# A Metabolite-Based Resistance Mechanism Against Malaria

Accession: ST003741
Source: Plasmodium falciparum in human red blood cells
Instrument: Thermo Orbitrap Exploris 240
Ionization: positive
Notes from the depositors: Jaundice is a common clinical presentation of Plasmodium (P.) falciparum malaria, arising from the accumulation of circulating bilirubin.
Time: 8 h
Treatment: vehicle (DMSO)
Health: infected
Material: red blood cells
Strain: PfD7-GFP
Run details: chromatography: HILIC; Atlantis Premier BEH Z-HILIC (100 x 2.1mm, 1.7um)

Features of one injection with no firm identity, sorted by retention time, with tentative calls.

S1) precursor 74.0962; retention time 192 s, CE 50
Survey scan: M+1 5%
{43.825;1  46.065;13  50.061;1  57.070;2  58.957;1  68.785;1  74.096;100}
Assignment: Ion formula C4H12N+; adduct and structure open. Likely class: Organonitrogen compounds. Possibly formed in the source. Confidence 1.00.
Peak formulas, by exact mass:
74.096: C4H12N+ precursor
57.070: C4H9+ loss of NH3
46.065: C2H8N+ loss of C2H4

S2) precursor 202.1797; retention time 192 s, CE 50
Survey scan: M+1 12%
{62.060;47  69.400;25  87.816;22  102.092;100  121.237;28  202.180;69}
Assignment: [M+H]+ of C11H23NO2; probably 4-Hydroxy-1-(2-hydroxyethyl)-2,2,6,6-tetramethylpiperidine, CC1(C)CC(O)CC(C)(C)N1CCO or a near isomer. Confidence 0.74.
Peak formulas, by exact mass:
202.180: C11H24NO2+ precursor
102.092: C5H12NO+
62.060: C2H8NO+
Ranked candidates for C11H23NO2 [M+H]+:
4-Hydroxy-1-(2-hydroxyethyl)-2,2,6,6-tetramethylpiperidine, CC1(C)CC(O)CC(C)(C)N1CCO (35%)
not listed (65%)

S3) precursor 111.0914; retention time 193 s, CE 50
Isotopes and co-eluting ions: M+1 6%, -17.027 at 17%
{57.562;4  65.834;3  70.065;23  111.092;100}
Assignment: Ion formula C6H11N2+; adduct and structure open. A better scan would help confirm this. Confidence 0.97.
Peak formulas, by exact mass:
111.092: C6H11N2+ precursor
70.065: C4H8N+ loss of C2H3N

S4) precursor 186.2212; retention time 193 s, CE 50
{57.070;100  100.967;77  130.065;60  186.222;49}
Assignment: Ion formula C12H28N+; adduct and structure open. The spectrum may be mixed.

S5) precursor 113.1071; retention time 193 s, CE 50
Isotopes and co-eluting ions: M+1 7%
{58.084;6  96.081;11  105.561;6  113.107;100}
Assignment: Ion formula C6H13N2+; adduct and structure open. A better scan would help confirm this.

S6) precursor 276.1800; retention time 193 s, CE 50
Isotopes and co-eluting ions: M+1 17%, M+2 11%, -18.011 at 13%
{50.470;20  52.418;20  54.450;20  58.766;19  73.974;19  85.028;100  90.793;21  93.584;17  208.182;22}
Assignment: Ion formula C13H26NO5+; adduct and structure open. A better scan would help confirm this. Much of the strong signal is not assigned to this ion.

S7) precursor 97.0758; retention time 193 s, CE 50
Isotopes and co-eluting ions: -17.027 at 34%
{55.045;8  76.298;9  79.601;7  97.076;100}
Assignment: Ion formula C5H9N2+; adduct and structure open. A better scan would help confirm this.

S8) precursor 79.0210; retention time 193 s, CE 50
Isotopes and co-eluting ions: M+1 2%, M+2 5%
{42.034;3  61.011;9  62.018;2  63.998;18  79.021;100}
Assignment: [M+H]+ of C2H6OS, probably Dimethyl sulfoxide, C[S+](C)[O-]. Confidence 0.77.
Peak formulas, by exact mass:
79.021: C2H7OS+ precursor
61.011: C2H5S+ loss of H2O
Ranked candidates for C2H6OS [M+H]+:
Dimethyl sulfoxide, C[S+](C)[O-] (77%)
not listed (23%)

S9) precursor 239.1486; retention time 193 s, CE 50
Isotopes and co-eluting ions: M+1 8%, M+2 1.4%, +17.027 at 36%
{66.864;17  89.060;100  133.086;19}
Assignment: Ion formula C10H23O6+; adduct and structure open. A better scan would help confirm this. Confidence 0.96.
Peak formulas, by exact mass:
133.086: C6H13O3+
89.060: C4H9O2+
Ranked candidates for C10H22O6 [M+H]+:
pentaethylene glycol, OCCOCCOCCOCCOCCO (47%)
not listed (53%)

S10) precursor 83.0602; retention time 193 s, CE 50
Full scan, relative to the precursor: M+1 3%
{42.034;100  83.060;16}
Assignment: Ion formula C4H7N2+; adduct and structure open. Confidence 0.99.
Peak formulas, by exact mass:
83.060: C4H7N2+ precursor
42.034: C2H4N+ loss of C2H3N

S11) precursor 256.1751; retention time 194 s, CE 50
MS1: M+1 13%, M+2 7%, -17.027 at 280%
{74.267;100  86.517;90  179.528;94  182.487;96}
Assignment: Ion formula C10H26NO6+; adduct and structure open. This ion alone may not settle the call. Much of the strong signal is not assigned to this ion.

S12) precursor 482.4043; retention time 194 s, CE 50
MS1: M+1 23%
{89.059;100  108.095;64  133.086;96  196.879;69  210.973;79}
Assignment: Ion formula C25H56NO7+; adduct and structure open. A better scan would help confirm this.

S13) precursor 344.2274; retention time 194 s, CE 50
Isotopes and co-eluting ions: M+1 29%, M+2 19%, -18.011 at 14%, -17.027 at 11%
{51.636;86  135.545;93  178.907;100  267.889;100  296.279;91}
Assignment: Best ion formula, uncertain: C14H34NO8+. A better scan would help confirm this. Much of the strong signal is not assigned to this ion.

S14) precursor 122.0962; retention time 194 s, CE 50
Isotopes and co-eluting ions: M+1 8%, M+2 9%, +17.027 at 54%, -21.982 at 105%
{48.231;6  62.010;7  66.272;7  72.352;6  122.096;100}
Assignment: Ion formula C8H12N+; adduct and structure open. A better scan would help confirm this.

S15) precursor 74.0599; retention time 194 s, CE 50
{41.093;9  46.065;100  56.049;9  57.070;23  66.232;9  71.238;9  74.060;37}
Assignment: Ion C3H8NO+, likely [M+H]+ of C3H7NO; structure open. Confidence 0.98. The spectrum may be mixed.
Peak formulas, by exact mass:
74.060: C3H8NO+ precursor
56.049: C3H6N+ loss of H2O
46.065: C2H8N+ loss of CO
Ranked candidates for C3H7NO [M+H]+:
Dimethylformamide, CN(C)C=O (49%)
N-Methylacetamide, CNC(C)=O (11%)
not listed (40%)

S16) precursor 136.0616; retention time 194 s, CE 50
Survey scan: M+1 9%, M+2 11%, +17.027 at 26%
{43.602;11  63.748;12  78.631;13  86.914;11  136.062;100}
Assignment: Ion formula C5H6N5+; adduct and structure open. A better scan would help confirm this.

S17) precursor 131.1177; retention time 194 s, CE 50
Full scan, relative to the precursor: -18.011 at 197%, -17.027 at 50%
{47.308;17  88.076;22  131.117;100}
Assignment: Ion C6H15N2O+, likely [M+H]+ of C6H14N2O; structure open. A better scan would help confirm this. Confidence 0.84.
Peak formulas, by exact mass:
131.117: C6H15N2O+ precursor
88.076: C4H10NO+ loss of C2H5N

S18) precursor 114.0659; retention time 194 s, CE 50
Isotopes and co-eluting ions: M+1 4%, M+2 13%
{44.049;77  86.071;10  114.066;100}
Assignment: [M+H]+ of C4H7N3O, probably Creatinine, CN1CC(=O)NC1=N. Confidence 0.85.
Peak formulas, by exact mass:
114.066: C4H8N3O+ precursor
86.071: C3H8N3+ loss of CO
44.049: C2H6N+ loss of C2H2N2O
Ranked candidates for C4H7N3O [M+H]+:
Creatinine, CN1CC(=O)NC1=N (85%)
not listed (15%)

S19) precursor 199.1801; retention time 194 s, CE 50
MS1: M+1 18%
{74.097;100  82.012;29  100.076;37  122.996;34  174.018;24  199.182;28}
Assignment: Ion C11H23N2O+, likely [M+H]+ of C11H22N2O; structure open. Likely class: Organic carbonic acids and derivatives. Confidence 0.74.
Peak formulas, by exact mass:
199.182: C11H23N2O+ precursor
100.076: C5H10NO+ loss of C6H13N
74.097: C4H12N+
Ranked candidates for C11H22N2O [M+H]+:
3-cyclohexyl-1,1-diethylurea, CCN(CC)C(=O)NC1CCCCC1 (37%)
not listed (63%)

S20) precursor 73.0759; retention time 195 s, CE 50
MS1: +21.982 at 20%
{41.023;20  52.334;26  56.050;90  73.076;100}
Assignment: Ion C3H9N2+, likely [M+H]+ of C3H8N2; structure open. Confidence 0.98.
Peak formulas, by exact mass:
73.076: C3H9N2+ precursor
56.050: C3H6N+ loss of NH3

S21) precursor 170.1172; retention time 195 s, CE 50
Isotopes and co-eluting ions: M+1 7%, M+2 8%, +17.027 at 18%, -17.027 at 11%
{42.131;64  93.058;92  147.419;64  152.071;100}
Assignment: Best ion formula, uncertain: C9H16NO2+. Much of the strong signal is not assigned to this ion.

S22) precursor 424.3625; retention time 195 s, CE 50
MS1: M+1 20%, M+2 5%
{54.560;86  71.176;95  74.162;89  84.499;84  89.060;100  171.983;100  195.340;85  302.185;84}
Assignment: Best ion formula, uncertain: C22H50NO6+. A better scan would help confirm this. Much of the strong signal is not assigned to this ion.

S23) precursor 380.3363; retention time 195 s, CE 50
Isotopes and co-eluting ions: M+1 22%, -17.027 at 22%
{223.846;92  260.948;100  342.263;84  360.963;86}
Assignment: Best ion formula, uncertain: C20H46NO5+. A better scan would help confirm this. Much of the strong signal is not assigned to this ion.

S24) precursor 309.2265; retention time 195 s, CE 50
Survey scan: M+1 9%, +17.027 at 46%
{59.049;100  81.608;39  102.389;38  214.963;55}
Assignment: Ion formula C15H33O6+; adduct and structure open. A better scan would help confirm this. Much of the strong signal is not assigned to this ion.

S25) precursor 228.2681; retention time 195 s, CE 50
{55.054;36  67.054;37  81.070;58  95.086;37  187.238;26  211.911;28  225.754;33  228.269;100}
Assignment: Best ion formula, uncertain: C15H34N+. The spectrum may be mixed.

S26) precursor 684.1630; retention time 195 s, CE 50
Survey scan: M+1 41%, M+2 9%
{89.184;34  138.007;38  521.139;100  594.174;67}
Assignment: Likely siloxane background ion. A better scan would help confirm this. Confidence 0.93.

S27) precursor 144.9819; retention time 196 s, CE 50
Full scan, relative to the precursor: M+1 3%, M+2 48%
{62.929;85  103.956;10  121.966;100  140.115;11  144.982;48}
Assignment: Likely inorganic or metal-containing ion. Confidence 0.80.

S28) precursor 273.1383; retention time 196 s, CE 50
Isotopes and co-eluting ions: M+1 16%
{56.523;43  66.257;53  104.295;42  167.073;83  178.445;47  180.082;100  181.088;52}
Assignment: Ion formula C19H17N2+; adduct and structure open. Confidence 0.95.
Peak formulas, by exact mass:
181.088: C13H11N+•
180.082: C13H10N+ loss of C6H7N
167.073: C12H9N+•

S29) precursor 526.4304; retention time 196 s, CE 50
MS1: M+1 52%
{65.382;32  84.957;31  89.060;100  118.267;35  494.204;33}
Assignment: Best ion formula, uncertain: C27H60NO8+. A better scan would help confirm this. Much of the strong signal is not assigned to this ion.

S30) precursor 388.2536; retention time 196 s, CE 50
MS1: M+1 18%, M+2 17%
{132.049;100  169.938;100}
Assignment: Best ion formula, uncertain: C16H38NO9+. A better scan would help confirm this. Much of the strong signal is not assigned to this ion.
